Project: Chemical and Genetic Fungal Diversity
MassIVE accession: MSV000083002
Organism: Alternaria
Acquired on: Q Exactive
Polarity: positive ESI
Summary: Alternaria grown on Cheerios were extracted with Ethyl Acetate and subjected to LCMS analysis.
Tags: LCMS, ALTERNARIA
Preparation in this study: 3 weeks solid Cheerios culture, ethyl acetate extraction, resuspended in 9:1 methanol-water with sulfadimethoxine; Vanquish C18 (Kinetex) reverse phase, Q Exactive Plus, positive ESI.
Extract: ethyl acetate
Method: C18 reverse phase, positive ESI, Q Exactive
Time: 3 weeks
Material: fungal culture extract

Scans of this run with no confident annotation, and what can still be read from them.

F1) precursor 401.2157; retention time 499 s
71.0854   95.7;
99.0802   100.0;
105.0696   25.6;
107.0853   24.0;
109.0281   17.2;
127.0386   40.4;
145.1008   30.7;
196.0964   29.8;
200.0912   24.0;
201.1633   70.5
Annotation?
Assigned ions: 201.1633 C15H21+, 145.1008 C11H13+, 127.0386 C6H7O3+, 105.0696 C8H9+, 99.0802 C6H11O+, 71.0854 C5H11+. Ion C20H33O8+, likely [M+H]+ of C20H32O8; structure open.

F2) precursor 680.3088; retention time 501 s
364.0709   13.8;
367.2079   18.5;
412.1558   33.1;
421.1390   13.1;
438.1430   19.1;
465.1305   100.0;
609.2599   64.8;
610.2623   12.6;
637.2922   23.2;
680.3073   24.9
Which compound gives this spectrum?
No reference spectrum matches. Formula: undetermined.

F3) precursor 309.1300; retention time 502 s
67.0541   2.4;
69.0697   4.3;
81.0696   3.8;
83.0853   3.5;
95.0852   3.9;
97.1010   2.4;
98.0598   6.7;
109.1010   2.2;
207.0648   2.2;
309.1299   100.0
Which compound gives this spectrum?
Tentative composition C14H22NaO6+.

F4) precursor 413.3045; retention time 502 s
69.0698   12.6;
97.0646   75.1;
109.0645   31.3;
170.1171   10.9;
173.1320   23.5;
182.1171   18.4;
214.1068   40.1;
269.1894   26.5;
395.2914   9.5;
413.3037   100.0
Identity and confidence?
Peaks explained: 269.1894 C19H25O+, 173.1320 C13H17+, 109.0645 C7H9O+, 97.0646 C6H9O+, 69.0698 C5H9+. Tentative composition C27H41O3+.
Structure candidates for C27H40O3 [M+H]+, most likely first: spirost-4-en-3-one, CC1CCC2(OC1)OC1CC3C4CCC5=CC(=O)CCC5(C)C4CCC3(C)C1C2C (0.44) | none of these (0.56)

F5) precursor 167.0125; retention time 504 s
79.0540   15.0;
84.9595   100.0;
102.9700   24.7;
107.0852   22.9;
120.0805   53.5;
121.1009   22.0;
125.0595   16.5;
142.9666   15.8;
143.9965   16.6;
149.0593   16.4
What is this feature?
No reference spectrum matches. Formula: undetermined.

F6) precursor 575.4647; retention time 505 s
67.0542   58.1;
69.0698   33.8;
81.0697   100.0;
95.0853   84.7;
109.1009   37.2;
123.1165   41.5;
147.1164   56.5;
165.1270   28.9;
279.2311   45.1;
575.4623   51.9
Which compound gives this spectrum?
Fragments: 147.1164 C11H15+, 95.0853 C7H11+, 81.0697 C6H9+, 67.0542 C5H7+. Tentative composition C36H63O5+.

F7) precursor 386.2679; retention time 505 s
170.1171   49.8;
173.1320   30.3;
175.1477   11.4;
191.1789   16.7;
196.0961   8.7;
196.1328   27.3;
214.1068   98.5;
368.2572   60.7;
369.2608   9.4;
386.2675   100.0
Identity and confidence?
Fragments: 368.2572 C24H34NO2+, 170.1171 C9H16NO2+. Ion C24H36NO3+, likely [M+H]+ of C24H35NO3; structure open.

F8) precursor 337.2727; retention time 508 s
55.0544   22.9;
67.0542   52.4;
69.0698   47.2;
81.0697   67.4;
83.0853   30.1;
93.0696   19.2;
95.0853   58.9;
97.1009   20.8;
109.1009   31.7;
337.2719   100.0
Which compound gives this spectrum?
Main product ions: 95.0853 C7H11+, 81.0697 C6H9+, 69.0698 C5H9+, 67.0542 C5H7+. A weak lead: MG 18:2, C21H38O4, [M+H-H2O]+.

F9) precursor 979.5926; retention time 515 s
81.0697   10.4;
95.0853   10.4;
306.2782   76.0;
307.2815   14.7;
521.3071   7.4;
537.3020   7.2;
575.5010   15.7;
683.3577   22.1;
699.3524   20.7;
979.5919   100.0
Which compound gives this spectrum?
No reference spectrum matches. Formula: undetermined. Low-mass fragments fit 95.0853 C7H11+, 81.0697 C6H9+.

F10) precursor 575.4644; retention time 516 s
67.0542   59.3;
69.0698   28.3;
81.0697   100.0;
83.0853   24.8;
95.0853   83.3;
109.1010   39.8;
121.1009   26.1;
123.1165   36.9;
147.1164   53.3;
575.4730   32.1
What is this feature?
Assigned ions: 147.1164 C11H15+, 123.1165 C9H15+, 109.1010 C8H13+, 95.0853 C7H11+, 81.0697 C6H9+, 67.0542 C5H7+. Tentative composition C36H63O5+.

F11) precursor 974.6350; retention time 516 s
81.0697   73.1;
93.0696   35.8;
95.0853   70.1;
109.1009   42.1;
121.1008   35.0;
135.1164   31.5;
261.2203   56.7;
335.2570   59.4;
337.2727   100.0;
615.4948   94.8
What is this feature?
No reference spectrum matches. Formula: undetermined. Low-mass fragments fit 109.1009 C8H13+, 95.0853 C7H11+, 81.0697 C6H9+.

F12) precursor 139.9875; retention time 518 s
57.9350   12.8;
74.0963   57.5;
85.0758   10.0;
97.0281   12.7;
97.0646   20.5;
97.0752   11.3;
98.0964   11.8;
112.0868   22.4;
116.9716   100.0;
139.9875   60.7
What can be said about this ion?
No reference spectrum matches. Formula: undetermined.

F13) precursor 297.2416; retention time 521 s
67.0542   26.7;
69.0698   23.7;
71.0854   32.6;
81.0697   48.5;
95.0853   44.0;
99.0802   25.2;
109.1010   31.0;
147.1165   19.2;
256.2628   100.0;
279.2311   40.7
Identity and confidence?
Fragments: 95.0853 C7H11+, 81.0697 C6H9+. Ion formula C18H33O3+; adduct and structure open.

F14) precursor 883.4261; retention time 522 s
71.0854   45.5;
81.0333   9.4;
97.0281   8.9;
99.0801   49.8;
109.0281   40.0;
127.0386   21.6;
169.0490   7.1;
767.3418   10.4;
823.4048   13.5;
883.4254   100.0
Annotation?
Main product ions: 127.0386 C6H7O3+, 109.0281 C6H5O2+, 99.0801 C6H11O+, 71.0854 C5H11+. Ion C42H68NaO18+, likely [M+Na]+ of C42H68O18; structure open.

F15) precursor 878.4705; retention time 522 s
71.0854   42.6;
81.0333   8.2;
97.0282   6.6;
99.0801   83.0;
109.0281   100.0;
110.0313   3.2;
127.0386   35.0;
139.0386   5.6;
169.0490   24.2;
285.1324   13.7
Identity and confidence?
Main product ions: 127.0386 C6H7O3+, 109.0281 C6H5O2+, 99.0801 C6H11O+, 71.0854 C5H11+. Ion C42H72NO18+, likely [M+NH4]+ of C42H68O18; structure open.

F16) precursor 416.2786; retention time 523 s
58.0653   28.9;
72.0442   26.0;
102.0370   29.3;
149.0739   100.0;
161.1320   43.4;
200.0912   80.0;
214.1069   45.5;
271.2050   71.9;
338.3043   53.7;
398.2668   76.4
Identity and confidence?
Assigned ions: 398.2668 C25H36NO3+, 271.2050 C19H27O+, 214.1069 C10H16NO4+, 200.0912 C9H14NO4+, 161.1320 C12H17+, 58.0653 C3H8N+. Ion C25H38NO4+, likely [M+H]+ of C25H37NO4; structure open.
Structure candidates for C25H37NO4 [M+H]+, most likely first: CC1CC(C)C2C(C=CC(C3(C)OC3C)C2C(=O)C2=C(O)C(C(C)C)N(C)C2=O)C1 (0.17) | none of these (0.83)

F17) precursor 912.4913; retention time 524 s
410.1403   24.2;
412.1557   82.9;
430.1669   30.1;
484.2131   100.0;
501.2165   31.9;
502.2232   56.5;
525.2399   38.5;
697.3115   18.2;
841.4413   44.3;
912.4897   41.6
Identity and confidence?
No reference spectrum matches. Formula: undetermined.

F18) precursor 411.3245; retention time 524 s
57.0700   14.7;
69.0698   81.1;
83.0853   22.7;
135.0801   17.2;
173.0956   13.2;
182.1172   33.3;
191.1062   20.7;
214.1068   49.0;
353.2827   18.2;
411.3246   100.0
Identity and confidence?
Peaks explained: 353.2827 C25H37O+, 191.1062 C12H15O2+, 83.0853 C6H11+, 69.0698 C5H9+. Ion C28H43O2+, likely [M+H]+ of C28H42O2; structure open. Class: Steroids and steroid derivatives.
Structure candidates for C28H42O2 [M+H]+, most likely first: cyathisterone, CC(C)C(C)C=CC(C)C1CCC2C3=CC(=O)C4CC(=O)CCC4(C)C3CCC21C (0.08) | CC(C)C(C)C=CC(C)C1CCC2C3=CC=C4CC(O)CCC4(C)C3C(=O)CC21C (0.04) | none of these (0.88)

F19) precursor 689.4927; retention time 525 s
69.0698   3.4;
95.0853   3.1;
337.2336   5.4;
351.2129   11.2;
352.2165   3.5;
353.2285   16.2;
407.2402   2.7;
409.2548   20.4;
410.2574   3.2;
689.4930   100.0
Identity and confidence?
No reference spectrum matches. Tentative formulas, best first: C39H70NaO8+ 0.10. Low-mass fragments fit 95.0853 C7H11+, 69.0698 C5H9+.

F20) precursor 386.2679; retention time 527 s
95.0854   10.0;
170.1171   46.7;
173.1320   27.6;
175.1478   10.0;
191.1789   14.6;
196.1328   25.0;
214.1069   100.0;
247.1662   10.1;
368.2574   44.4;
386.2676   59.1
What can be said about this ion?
Peaks explained: 368.2574 C24H34NO2+, 170.1171 C9H16NO2+. Ion C24H36NO3+, likely [M+H]+ of C24H35NO3; structure open.

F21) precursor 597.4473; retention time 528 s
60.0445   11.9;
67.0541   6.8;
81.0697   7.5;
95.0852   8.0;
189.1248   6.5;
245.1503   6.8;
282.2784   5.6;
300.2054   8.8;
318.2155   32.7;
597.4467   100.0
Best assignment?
Tentative composition C36H62NaO5+. This ion alone may not settle the call.

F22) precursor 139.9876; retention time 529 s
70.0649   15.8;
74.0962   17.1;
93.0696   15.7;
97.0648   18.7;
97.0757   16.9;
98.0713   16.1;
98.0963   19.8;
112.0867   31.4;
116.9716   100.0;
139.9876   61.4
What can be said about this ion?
Likely inorganic or metal-containing ion. This scan alone may not settle the call.

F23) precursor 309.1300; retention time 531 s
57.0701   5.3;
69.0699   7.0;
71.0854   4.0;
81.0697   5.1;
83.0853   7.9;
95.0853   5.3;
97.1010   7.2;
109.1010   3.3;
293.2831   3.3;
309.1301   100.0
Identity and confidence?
Tentative composition C14H22NaO6+. This scan alone may not settle the call.

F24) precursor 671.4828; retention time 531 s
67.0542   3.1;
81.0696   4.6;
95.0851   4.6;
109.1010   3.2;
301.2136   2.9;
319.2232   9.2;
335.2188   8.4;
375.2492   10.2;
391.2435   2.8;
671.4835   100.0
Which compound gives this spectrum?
Main product ions: 375.2492 C21H36NaO4+, 335.2188 C18H32NaO4+, 319.2232 C18H32NaO3+, 95.0851 C7H11+. Tentative composition C39H68NaO7+.

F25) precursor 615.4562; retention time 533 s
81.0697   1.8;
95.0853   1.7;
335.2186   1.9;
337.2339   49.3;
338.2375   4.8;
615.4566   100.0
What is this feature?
Tentative composition C36H64NaO6+. This scan alone may not settle the call.

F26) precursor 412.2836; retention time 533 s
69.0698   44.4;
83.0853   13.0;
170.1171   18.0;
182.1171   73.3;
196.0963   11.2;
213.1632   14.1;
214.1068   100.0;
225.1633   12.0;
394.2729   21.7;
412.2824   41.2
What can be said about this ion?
Peaks explained: 394.2729 C26H36NO2+, 182.1171 C10H16NO2+, 69.0698 C5H9+. Ion formula C26H38NO3+; adduct and structure open. Class: Prenol lipids.

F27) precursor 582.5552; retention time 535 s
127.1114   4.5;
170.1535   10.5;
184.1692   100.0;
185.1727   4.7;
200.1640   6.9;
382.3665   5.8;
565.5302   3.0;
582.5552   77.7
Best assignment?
Tentative composition C35H72N3O3+. This scan alone may not settle the call.

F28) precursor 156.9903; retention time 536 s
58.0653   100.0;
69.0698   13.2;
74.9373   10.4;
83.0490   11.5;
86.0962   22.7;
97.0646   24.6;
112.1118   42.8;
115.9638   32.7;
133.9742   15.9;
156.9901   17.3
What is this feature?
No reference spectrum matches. Formula: undetermined.

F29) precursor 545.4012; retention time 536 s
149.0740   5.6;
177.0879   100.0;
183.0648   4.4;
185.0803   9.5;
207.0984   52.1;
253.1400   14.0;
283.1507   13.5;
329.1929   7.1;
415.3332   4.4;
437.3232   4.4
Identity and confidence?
Tentative composition C28H58NaO8+. This ion alone may not settle the call.

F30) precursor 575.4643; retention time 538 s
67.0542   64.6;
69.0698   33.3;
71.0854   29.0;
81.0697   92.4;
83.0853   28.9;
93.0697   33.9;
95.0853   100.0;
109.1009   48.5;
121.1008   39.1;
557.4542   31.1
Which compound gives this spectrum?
Fragments: 95.0853 C7H11+, 81.0697 C6H9+. Tentative composition C36H63O5+. Class: Glycerolipids.

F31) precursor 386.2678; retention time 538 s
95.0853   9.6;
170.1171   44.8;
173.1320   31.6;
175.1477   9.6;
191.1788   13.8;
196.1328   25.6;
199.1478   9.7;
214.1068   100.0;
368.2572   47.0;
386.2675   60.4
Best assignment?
Assigned ions: 368.2572 C24H34NO2+, 170.1171 C9H16NO2+. Ion C24H36NO3+, likely [M+H]+ of C24H35NO3; structure open.

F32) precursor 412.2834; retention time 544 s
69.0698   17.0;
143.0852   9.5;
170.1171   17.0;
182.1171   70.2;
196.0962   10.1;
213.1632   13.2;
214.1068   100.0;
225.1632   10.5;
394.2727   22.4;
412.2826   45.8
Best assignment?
Peaks explained: 394.2727 C26H36NO2+, 225.1632 C17H21+, 213.1632 C16H21+, 182.1171 C10H16NO2+, 170.1171 C9H16NO2+, 69.0698 C5H9+. Ion formula C26H38NO3+; adduct and structure open. Class: Prenol lipids.

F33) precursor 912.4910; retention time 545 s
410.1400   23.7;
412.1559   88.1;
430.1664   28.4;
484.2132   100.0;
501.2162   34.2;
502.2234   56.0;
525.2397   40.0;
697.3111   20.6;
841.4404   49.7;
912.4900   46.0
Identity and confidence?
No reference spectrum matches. Formula: undetermined.

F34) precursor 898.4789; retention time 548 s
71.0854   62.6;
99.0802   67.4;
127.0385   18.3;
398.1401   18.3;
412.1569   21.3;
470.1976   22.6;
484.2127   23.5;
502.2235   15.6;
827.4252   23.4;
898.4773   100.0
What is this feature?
Tentative composition C44H74NaO17+. What was isolated is the M+1 isotope of that ion.
